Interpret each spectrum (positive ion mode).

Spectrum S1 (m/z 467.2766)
mz:57.0704 ab:39 = C4H9+
mz:62.0605 ab:16
mz:71.0859 ab:24 = C5H11+
mz:72.0812 ab:22
mz:81.0702 ab:20 = C6H9+
mz:83.0857 ab:14 = C6H11+
mz:85.1014 ab:18 = C6H13+
mz:95.0857 ab:23 = C7H11+
mz:98.9841 ab:23 = H4O4P+
mz:109.1014 ab:16 = C8H13+
mz:155.0105 ab:61 = C3H8O5P+
mz:292.2995 ab:17
mz:293.3032 ab:18
mz:294.3062 ab:42
mz:312.3180 ab:29
mz:313.2736 ab:100 = C19H37O3+ (C3H7O5P lost)
mz:327.2901 ab:22 = C20H39O3+ (C2H5O5P lost)
mz:448.3125 ab:16
ID: Likely the lipid LPG 16:0 (C22H45O9P, [M+H-H2O]+). tR 6.5 min.

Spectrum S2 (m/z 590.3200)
mz:56.0697 ab:5
mz:62.0016 ab:6 = C4N+
mz:86.0967 ab:32 = C5H12N+
mz:104.1071 ab:100 = C5H14NO+
mz:146.9817 ab:12 = C2H5NaO4P+
mz:176.1503 ab:6
mz:184.0739 ab:40
mz:344.9247 ab:6
mz:411.4038 ab:7
mz:421.7904 ab:7
ID: Likely the lipid LPC 22:6 (C30H50NO7P, [M+Na]+). Another ion of the same compound would help confirm this. tR 6.5 min.

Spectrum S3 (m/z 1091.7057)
mz:72.9200 ab:5
mz:74.9169 ab:5
mz:86.0966 ab:22 = C5H12N+
mz:104.1070 ab:100 = C5H14NO+
mz:144.1235 ab:6
mz:485.2639 ab:12
ID: A weak lead: LPC 20:3, C28H52NO7P, [2M+H]+. Another ion of the same compound would help confirm this. tR 6.5 min.

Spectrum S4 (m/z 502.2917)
mz:62.0606 ab:6 = C2H8NO+
mz:67.0548 ab:4 = C5H7+
mz:81.0701 ab:4
mz:86.0968 ab:32 = C5H12N+
mz:91.0543 ab:5 = C7H7+
mz:93.0703 ab:5 = C7H9+
mz:104.1070 ab:100 = C5H14NO+
mz:107.0853 ab:4
mz:119.0866 ab:5 = C9H11+
mz:120.9668 ab:4
mz:121.1015 ab:4 = C9H13+
mz:152.8609 ab:3
mz:339.2921 ab:5
mz:361.2741 ab:14
mz:441.2425 ab:4
mz:443.2557 ab:46 = C23H40O6P+ (H6NNaO lost)
mz:444.2631 ab:4
mz:459.2502 ab:7 = C21H41NaO7P+ (C2H5N lost)
ID: Likely formula C23H46NO7P ([M+Na]+, ion C23H46NNaO7P+). Class: Glycerophospholipids. A better scan would help confirm this. tR 6.5 min.

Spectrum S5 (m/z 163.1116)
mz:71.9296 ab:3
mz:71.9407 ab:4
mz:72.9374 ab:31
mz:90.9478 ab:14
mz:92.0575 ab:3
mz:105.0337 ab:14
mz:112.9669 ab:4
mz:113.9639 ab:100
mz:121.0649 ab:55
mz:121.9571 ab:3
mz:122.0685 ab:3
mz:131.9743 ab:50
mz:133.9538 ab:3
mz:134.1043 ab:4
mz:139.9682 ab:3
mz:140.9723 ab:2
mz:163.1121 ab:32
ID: Best ion formula, uncertain: C11H15O+. Much of the strong signal is not assigned to this ion. tR 6.6 min.

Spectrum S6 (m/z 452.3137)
mz:58.0656 ab:3
mz:81.0702 ab:2
mz:83.0859 ab:3
mz:84.0812 ab:12 = C5H10N+
mz:97.1010 ab:3
mz:155.0102 ab:5 = C3H8O5P+
mz:163.1333 ab:2
mz:280.3000 ab:100 = C19H38N+ (C3H9O6P lost)
mz:281.3034 ab:9
mz:298.3102 ab:45 = C19H40NO+ (C3H7O5P lost)
mz:299.3136 ab:3
mz:378.2776 ab:2
mz:434.3029 ab:15 = C22H45NO5P+ (H2O lost)
mz:452.3124 ab:13 = C22H47NO6P+ precursor
ID: A weak lead: LPE O-17:1, C22H46NO6P, [M+H]+. tR 6.6 min.

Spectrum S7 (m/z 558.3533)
mz:57.0808 ab:3
mz:59.0496 ab:17 = C3H7O+
mz:68.0962 ab:3
mz:86.0968 ab:14 = C5H12N+
mz:96.9290 ab:4
mz:104.1071 ab:100 = C5H14NO+
mz:146.9820 ab:16 = C2H5NaO4P+
mz:149.0959 ab:3
mz:324.9480 ab:4
mz:331.9684 ab:4
mz:353.3065 ab:5 = C22H41O3+
mz:483.1135 ab:4
mz:499.2801 ab:33 = C24H45NaO7P+ (C3H9N lost)
mz:558.3574 ab:6 = C27H54NNaO7P+ precursor
ID: A weak lead: LPC 19:1, C27H54NO7P, [M+Na]+. tR 6.6 min.

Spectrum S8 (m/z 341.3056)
mz:55.0548 ab:6 = C4H7+
mz:57.0340 ab:27 = C3H5O+
mz:57.0705 ab:73 = C4H9+
mz:67.0546 ab:12 = C5H7+
mz:69.0703 ab:34 = C5H9+
mz:71.0858 ab:71 = C5H11+
mz:81.0702 ab:26 = C6H9+
mz:82.0734 ab:5
mz:83.0857 ab:31 = C6H11+
mz:85.1013 ab:36 = C6H13+
mz:95.0857 ab:48 = C7H11+
mz:97.1011 ab:25 = C7H13+
mz:109.1012 ab:30 = C8H13+
mz:110.1045 ab:6
mz:156.0849 ab:5
mz:198.0040 ab:7
mz:298.2619 ab:6
mz:341.3055 ab:100 = C21H41O3+ precursor
ID: Likely the lipid MG 18:0 (C21H42O4, [M+H-H2O]+). tR 6.6 min.

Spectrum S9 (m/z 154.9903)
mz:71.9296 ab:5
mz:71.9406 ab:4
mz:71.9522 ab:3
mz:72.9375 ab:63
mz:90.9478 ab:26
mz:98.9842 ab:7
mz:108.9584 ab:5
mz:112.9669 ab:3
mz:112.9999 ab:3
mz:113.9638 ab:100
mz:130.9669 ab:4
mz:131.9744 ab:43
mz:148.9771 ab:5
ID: Reads as inorganic or metal-containing ion. tR 6.6 min.

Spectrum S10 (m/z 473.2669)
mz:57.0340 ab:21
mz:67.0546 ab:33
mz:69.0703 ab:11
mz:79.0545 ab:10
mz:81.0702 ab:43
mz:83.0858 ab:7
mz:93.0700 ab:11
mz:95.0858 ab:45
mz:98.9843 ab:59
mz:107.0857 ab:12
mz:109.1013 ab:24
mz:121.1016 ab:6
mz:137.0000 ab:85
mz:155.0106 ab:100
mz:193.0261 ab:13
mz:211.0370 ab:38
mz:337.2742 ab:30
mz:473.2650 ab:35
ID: Small ions: 121.1016 C9H13+, 109.1013 C8H13+, 107.0857 C8H11+, 95.0858 C7H11+, 93.0700 C7H9+, 83.0858 C6H11+, 81.0702 C6H9+, 79.0545 C6H7+, 69.0703 C5H9+, 67.0546 C5H7+, 57.0340 C3H5O+. Tentative formulas, best first: C24H42O7P+, score 0.34. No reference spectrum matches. tR 6.6 min.

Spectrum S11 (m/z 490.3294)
mz:67.0547 ab:27 = C5H7+
mz:69.0702 ab:11 = C5H9+
mz:70.0655 ab:13 = C4H8N+
mz:79.0541 ab:10 = C6H7+
mz:81.0701 ab:35 = C6H9+
mz:83.0858 ab:11 = C6H11+
mz:84.0811 ab:13 = C5H10N+
mz:93.0700 ab:13 = C7H9+
mz:95.0856 ab:33 = C7H11+
mz:98.9843 ab:19 = H4O4P+
mz:109.1013 ab:20 = C8H13+
mz:121.1014 ab:14 = C9H13+
mz:155.0104 ab:39 = C3H8O5P+
mz:318.3161 ab:100 = C22H40N+ (C3H9O6P lost)
mz:336.3261 ab:85 = C22H42NO+ (C3H7O5P lost)
mz:337.2742 ab:25 = C21H37O3+ (C4H12NO3P lost)
mz:472.3172 ab:27
mz:490.3287 ab:36 = C25H49NO6P+ precursor
ID: Likely the lipid LPE O-20:3 (C25H48NO6P, [M+H]+). tR 6.6 min.

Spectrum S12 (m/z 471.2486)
mz:67.0545 ab:5 = C5H7+
mz:69.0702 ab:4 = C5H9+
mz:71.0371 ab:2
mz:71.0495 ab:2 = C4H7O+
mz:79.0543 ab:2 = C6H7+
mz:81.0702 ab:13 = C6H9+
mz:85.0285 ab:5 = C4H5O2+
mz:95.0858 ab:4 = C7H11+
mz:134.9818 ab:45 = CH5NaO4P+
mz:209.0193 ab:9 = C4H11NaO6P+
mz:337.2740 ab:8 = C21H37O3+ (CH4NaO4P lost)
mz:377.2658 ab:4 = C21H38NaO4+ (CH3O3P lost)
mz:453.2439 ab:3
mz:471.2487 ab:100 = C22H41NaO7P+ precursor
ID: Tentatively CCCCCC=CCC=CCCCCCCCC(=O)OCC(O)COP(=O)(O)OC or a related isomer (C22H41O7P, [M+Na]+). tR 6.6 min.
Chance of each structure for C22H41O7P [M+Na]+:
CCCCCC=CCC=CCCCCCCCC(=O)OCC(O)COP(=O)(O)OC, p=55%
CCCCCC=CCC=CCCCCCCCC(=O)OC(CO)COP(=O)(O)OC (in silico), p=4%
not listed, p=41%

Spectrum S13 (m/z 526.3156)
mz:57.0704 ab:17 = C4H9+
mz:60.0449 ab:13 = C2H6NO+
mz:71.0859 ab:19 = C5H11+
mz:81.0701 ab:8 = C6H9+
mz:85.1014 ab:10 = C6H13+
mz:88.0395 ab:72 = C3H6NO2+
mz:95.0857 ab:13 = C7H11+
mz:98.9843 ab:14 = H4O4P+
mz:104.1070 ab:13 = C5H14NO+
mz:106.0500 ab:38 = C3H8NO3+
mz:155.0106 ab:40 = C3H8O5P+
mz:184.0735 ab:34 = C5H15NO4P+
mz:185.0773 ab:10
mz:341.3056 ab:100 = C21H41O3+ (C3H8NO6P lost)
mz:342.3091 ab:10
mz:354.3008 ab:10 = C21H40NO3+ (C3H9O6P lost)
mz:421.2718 ab:11 = C21H42O6P+ (C3H7NO3 lost)
mz:465.2353 ab:10
ID: A weak lead: LPS 18:0, C24H48NO9P, [M+H]+. tR 6.7 min.

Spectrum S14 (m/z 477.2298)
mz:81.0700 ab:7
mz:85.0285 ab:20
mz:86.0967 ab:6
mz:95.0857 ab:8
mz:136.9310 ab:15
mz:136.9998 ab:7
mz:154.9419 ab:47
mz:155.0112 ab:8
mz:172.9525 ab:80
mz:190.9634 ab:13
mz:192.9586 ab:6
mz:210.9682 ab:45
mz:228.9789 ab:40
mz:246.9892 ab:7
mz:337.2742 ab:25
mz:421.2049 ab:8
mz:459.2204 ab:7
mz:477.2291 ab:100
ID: Small ions: 95.0857 C7H11+, 86.0967 C5H12N+, 85.0285 C4H5O2+, 81.0700 C6H9+. No formula scored well. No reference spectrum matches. tR 6.7 min.

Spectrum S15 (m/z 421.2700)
mz:57.0705 ab:18 = C4H9+
mz:67.0545 ab:5 = C5H7+
mz:69.0705 ab:2
mz:71.0859 ab:18 = C5H11+
mz:81.0701 ab:12 = C6H9+
mz:82.0191 ab:2
mz:83.0860 ab:4 = C6H11+
mz:85.1014 ab:10 = C6H13+
mz:95.0858 ab:14 = C7H11+
mz:97.1012 ab:8 = C7H13+
mz:98.9842 ab:28 = H4O4P+
mz:109.1016 ab:10 = C8H13+
mz:111.1171 ab:3
mz:123.1169 ab:4
mz:155.0106 ab:100 = C3H8O5P+
mz:188.9739 ab:2
mz:267.2698 ab:2
ID: Best ion formula, uncertain: C21H42O6P+. Class: Glycerophospholipids. tR 6.7 min.
Chance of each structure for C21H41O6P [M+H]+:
CPA(18:0/0:0), CCCCCCCCCCCCCCCCCC(=O)OCC1COP(=O)(O)O1, p=41%
not listed, p=59%

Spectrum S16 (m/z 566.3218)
mz:79.0545 ab:7 = C6H7+
mz:86.0967 ab:54 = C5H12N+
mz:95.0854 ab:10 = C7H11+
mz:104.1071 ab:88 = C5H14NO+
mz:146.9821 ab:100 = C2H5NaO4P+
mz:172.9525 ab:8
mz:177.1262 ab:8 = C10H18NaO+
mz:356.3634 ab:7
mz:383.2545 ab:13
mz:477.2267 ab:10
mz:507.2494 ab:55 = C25H41NaO7P+ (C3H9N lost)
ID: Likely the lipid LPC 20:4 (C28H50NO7P, [M+Na]+). tR 6.7 min.

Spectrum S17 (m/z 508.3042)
mz:57.0703 ab:3
mz:70.0291 ab:4 = C3H4NO+
mz:71.0858 ab:4
mz:83.0857 ab:3
mz:85.1012 ab:2
mz:86.0967 ab:7 = C5H12N+
mz:88.0395 ab:100 = C3H6NO2+
mz:95.0855 ab:5 = C7H11+
mz:97.1014 ab:3
mz:98.9844 ab:4
mz:104.1071 ab:50 = C5H14NO+
mz:105.1108 ab:3
mz:125.0001 ab:4 = C2H6O4P+
mz:155.0106 ab:31 = C3H8O5P+
mz:184.0735 ab:12 = C5H15NO4P+
mz:367.3235 ab:6
mz:421.2700 ab:3
ID: Best ion formula, uncertain: C24H47NO8P+. Class: Glycerophospholipids. tR 6.7 min.

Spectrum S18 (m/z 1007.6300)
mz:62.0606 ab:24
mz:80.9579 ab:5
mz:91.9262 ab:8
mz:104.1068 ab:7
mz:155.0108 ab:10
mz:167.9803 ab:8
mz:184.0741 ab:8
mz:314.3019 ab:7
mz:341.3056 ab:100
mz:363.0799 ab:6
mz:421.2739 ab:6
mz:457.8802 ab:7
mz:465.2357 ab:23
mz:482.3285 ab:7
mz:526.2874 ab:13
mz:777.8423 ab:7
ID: Small ions: 104.1068 C5H14NO+, 62.0606 C2H8NO+. No formula scored well. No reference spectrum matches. tR 6.7 min.

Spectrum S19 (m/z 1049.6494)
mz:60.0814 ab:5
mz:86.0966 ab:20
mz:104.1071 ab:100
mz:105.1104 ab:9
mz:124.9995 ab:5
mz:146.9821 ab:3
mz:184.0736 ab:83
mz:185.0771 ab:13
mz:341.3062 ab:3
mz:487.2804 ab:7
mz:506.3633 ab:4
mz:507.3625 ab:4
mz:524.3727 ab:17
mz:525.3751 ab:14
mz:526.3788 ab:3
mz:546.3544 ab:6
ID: Small ions: 104.1071 C5H14NO+, 86.0966 C5H12N+. No formula scored well. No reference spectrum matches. tR 6.8 min.

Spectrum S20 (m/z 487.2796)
mz:57.0704 ab:11 = C4H9+
mz:67.0544 ab:2
mz:71.0859 ab:10 = C5H11+
mz:83.0856 ab:2
mz:85.1011 ab:5 = C6H13+
mz:86.9801 ab:1
mz:95.0855 ab:5 = C7H11+
mz:97.1014 ab:1
mz:146.9819 ab:58 = C2H5NaO4P+
mz:176.9924 ab:3 = C3H7NaO5P+
mz:186.9679 ab:3
mz:303.9121 ab:1
mz:341.3055 ab:27 = C21H41O3+ (C2H4NaO4P lost)
mz:448.5455 ab:1
mz:473.1981 ab:1
mz:487.2799 ab:100 = C23H45NaO7P+ precursor
ID: Best ion formula, uncertain: C23H45NaO7P+. tR 6.8 min.
Chance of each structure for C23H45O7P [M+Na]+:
CCCCCCCCCCCCCCCCCC(=O)OCC(O)COP1(=O)OCCO1 (in silico), p=14%
not listed, p=86%

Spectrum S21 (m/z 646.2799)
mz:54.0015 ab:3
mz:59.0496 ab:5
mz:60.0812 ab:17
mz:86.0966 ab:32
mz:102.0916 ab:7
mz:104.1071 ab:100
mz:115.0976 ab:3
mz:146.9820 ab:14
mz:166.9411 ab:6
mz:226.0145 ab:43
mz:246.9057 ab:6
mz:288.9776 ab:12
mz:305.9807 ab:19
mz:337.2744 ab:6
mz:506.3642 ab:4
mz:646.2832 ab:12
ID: Small ions: 104.1071 C5H14NO+, 102.0916 C5H12NO+, 86.0966 C5H12N+, 60.0812 C3H10N+. No formula scored well. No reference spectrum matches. tR 6.8 min.

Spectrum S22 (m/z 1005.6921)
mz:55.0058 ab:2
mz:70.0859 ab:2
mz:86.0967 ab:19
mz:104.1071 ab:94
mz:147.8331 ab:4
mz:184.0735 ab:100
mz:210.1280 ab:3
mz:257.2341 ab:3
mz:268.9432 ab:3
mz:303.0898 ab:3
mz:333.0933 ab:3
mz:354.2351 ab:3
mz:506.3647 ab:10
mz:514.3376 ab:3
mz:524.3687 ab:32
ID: Small ions: 104.1071 C5H14NO+, 86.0967 C5H12N+. No formula scored well. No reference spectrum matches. tR 6.8 min.

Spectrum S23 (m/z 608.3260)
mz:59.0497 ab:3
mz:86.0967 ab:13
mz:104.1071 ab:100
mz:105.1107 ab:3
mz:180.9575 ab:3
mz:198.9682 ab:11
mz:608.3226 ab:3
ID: Small ions: 104.1071 C5H14NO+, 86.0967 C5H12N+. No formula scored well. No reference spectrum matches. tR 6.8 min.

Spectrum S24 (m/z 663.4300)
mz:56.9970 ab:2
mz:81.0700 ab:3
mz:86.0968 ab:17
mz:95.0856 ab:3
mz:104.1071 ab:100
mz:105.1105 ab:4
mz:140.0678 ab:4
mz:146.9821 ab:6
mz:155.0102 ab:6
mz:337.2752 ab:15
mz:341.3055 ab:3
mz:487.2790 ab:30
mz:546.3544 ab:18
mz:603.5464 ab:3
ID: Small ions: 104.1071 C5H14NO+, 86.0968 C5H12N+. No formula scored well. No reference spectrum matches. tR 6.8 min.

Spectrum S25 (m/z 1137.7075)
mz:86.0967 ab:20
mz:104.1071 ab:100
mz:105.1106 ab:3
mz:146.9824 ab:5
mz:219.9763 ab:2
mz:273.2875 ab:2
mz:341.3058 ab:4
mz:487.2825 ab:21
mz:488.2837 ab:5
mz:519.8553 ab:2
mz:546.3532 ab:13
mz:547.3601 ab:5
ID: Small ions: 104.1071 C5H14NO+, 86.0967 C5H12N+. No formula scored well. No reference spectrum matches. tR 6.8 min.

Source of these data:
Species: Mus musculus
Instrument: Q Exactive
Sample: material: duodenum; extract: methanol-water (1:1); method: reverse phase C18, positive ESI, Q Exactive
Title: ABX 3D Mouse Plates 1-16
Tags: 3DMouse
